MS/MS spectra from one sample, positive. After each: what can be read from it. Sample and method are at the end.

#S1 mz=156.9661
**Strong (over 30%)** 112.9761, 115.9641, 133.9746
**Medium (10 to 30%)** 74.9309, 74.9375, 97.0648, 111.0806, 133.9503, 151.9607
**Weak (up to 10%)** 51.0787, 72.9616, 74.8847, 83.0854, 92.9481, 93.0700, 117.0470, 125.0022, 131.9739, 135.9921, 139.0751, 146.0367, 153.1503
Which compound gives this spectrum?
Likely inorganic or metal-containing ion. Estimated probability 0.80. Retention 257 s.

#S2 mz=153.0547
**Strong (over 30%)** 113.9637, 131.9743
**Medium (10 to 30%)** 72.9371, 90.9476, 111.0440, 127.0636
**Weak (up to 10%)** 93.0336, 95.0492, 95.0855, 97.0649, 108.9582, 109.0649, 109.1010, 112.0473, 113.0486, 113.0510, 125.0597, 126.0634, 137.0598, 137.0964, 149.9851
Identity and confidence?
Ion formula C8H9O3+; adduct and structure open. Some main peaks are unassigned, so the spectrum may be mixed. Retention 236 s.

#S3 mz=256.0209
**Strong (over 30%)** 156.0114 [C6H6NO2S+ from *S(=O)(=O)c1ccc(N)cc1], 202.0777, 256.0210 [C9H10N3O2S2+ (precursor)]
**Medium (10 to 30%)** 92.0494 [C6H6N+ from *c1ccc(N)cc1], 108.0444 [C6H6NO+ loss of C3H4N2OS2], 203.0849
**Weak (up to 10%)** 101.0168 [C3H5N2S+ loss of C6H5NO2S]
Best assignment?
[M+H]+ of C9H9N3O2S2, probably Sulfathiazole, Nc1ccc(S(=O)(=O)Nc2nccs2)cc1. A better scan would help confirm this. Estimated probability 0.75. Retention 190 s.
Ranked candidates for C9H9N3O2S2 [M+H]+: Sulfathiazole, Nc1ccc(S(=O)(=O)Nc2nccs2)cc1: 0.75 | thiazosulfone, Nc1ccc(S(=O)(=O)c2cnc(N)s2)cc1: 0.06 | none of these: 0.19

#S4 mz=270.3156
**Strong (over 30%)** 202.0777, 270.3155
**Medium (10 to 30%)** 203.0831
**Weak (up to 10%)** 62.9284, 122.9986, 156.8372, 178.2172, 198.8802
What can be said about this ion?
Tentative composition C18H40N+. Some main peaks are unassigned, so the spectrum may be mixed. Retention 80 s.

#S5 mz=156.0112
**Strong (over 30%)** 92.0495 [C6H6N+ from *c1ccc(N)cc1], 108.0444 [C6H6NO+ loss of OS], 156.0114 [C6H6NO2S+ (precursor)]
**Medium (10 to 30%)** 110.0600
**Weak (up to 10%)** 65.0386 [C5H5+ loss of CHNO2S], 120.0556
What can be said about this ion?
[M+H-H2O]+ of C6H7NO3S, probably Sulfanilic acid, Nc1ccc(S(=O)(=O)O)cc1. Estimated probability 0.86. Retention 178 s.
Ranked candidates for C6H7NO3S [M+H-H2O]+: Sulfanilic acid, Nc1ccc(S(=O)(=O)O)cc1: 0.86 | none of these: 0.14

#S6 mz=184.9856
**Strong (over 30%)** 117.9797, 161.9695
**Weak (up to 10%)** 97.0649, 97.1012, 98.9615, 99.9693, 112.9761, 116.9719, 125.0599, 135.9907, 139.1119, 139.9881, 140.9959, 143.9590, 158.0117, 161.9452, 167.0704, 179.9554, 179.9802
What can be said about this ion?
Likely inorganic or metal-containing ion. Estimated probability 0.80. Retention 54 s.

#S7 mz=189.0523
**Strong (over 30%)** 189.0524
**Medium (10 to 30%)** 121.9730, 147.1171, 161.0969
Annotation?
Tentative composition C9H10NaO3+. Another ion of the same compound would help confirm this. Retention 274 s.

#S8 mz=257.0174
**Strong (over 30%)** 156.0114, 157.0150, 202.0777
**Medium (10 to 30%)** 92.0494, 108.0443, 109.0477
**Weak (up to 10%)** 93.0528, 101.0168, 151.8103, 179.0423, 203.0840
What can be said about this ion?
No confident match or formula. Retention 180 s.

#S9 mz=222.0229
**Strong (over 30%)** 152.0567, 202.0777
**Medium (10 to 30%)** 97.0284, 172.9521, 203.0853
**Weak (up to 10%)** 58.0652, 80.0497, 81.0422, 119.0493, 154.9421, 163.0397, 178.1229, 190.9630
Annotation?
By mass alone: 97.0284 C5H5O2+. Retention 52 s.

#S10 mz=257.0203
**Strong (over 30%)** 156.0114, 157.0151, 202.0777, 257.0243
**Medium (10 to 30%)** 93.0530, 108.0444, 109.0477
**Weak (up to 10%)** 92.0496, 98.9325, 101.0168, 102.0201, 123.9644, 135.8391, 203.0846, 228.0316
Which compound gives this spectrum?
No confident match or formula. Retention 181 s.

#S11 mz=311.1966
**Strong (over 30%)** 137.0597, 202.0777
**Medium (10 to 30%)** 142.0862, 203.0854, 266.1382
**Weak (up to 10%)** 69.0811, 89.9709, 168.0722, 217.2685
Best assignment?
Mass differences fit C2H7N to 266.1382. By mass alone: 142.0862 C7H12NO2+, 137.0597 C8H9O2+. Retention 210 s.

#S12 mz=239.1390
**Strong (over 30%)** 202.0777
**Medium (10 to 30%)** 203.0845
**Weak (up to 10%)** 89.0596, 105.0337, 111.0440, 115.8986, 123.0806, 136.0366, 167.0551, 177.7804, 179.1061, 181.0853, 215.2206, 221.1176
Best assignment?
Tentative composition C12H19N2O3+. Another ion of the same compound would help confirm this. Some main peaks are unassigned, so the spectrum may be mixed. Retention 246 s.

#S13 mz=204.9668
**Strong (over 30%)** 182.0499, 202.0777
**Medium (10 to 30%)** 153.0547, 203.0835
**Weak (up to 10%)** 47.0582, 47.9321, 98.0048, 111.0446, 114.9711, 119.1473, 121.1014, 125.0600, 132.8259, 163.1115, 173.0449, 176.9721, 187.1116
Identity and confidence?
Unknown. Retention 235 s.

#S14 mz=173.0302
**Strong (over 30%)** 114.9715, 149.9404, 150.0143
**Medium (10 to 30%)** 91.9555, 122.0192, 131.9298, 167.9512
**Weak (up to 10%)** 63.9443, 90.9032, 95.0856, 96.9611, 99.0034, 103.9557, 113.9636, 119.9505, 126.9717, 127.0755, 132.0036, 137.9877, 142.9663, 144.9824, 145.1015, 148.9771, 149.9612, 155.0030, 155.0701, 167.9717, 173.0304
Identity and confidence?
Likely inorganic or metal-containing ion. Estimated probability 0.80. Retention 265 s.

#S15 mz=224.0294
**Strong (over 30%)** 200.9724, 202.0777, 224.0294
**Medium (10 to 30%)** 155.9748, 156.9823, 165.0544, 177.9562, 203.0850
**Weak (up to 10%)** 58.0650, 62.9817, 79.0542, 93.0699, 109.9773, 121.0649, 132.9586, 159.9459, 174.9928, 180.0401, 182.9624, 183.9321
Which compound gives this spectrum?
No annotation. Retention 192 s.

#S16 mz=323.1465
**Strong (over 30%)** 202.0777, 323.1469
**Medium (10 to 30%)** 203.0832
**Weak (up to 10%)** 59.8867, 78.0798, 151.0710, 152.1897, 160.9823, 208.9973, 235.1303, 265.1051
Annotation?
Formula candidates: C21H23OS+ (43% of fragment height). Retention 236 s.

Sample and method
MS platform: Orbitrap Exploris 480
Run type: blank
Method: Pos mode, MS2, Orbitrap Exploris 480, C18
Title: DOM Interlab Ring Trial LCMS - Lab 26
Tags: LCMS, DOM, Algal, Interlab
